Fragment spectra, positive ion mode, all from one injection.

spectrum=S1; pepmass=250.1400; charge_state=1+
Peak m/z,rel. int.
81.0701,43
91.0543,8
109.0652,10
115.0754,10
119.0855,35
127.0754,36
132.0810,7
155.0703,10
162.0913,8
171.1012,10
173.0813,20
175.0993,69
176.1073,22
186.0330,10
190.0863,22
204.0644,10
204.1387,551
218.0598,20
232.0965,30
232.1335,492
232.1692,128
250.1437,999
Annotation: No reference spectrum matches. Formula: undetermined. Low-mass fragments fit 127.0754 C7H11O2+, 81.0701 C6H9+. RT 4.1 min.

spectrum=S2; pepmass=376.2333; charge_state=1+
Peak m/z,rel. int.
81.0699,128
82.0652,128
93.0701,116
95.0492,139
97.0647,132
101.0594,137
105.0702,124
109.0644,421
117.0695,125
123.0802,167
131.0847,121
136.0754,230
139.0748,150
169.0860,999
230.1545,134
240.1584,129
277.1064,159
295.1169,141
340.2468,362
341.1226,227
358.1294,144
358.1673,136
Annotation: Ion formula probably C18H34NO7+. RT 4.1 min.
Fragment ions: 230.1545 C15H20NO+ (loss of C3H14O6) | 169.0860 C9H13O3+ | 139.0748 C8H11O2+ | 123.0802 C8H11O+ | 117.0695 C9H9+ | 109.0644 C7H9O+ | 105.0702 C8H9+ | 101.0594 C5H9O2+ | 97.0647 C6H9O+ | 95.0492 C6H7O+ | 93.0701 C7H9+ | 81.0699 C6H9+

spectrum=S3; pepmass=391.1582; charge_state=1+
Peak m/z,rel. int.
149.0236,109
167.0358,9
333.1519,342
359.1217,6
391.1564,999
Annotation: Likely formula C15H28O10 ([M+Na]+, ion C15H28NaO10+). A better scan would help confirm this. RT 4.1 min.
Candidates for C15H28O10 [M+Na]+, with the chance of each: COC(=O)COCCOCCOCCOCCOCCOCC(=O)O (0.28) | not listed (0.72)
Fragment ions: 391.1564 precursor | 333.1519 C13H26NaO8+ (loss of C2H2O2) | 149.0236 C8H5O3+

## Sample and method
Organism: Pseudo-nitzschia delicatissima
MS platform: Q-Exactive
This injection: material: culture dissolved organic matter; extract: filtered (DOM)
Study: Pseudonitzschia Metabolomes
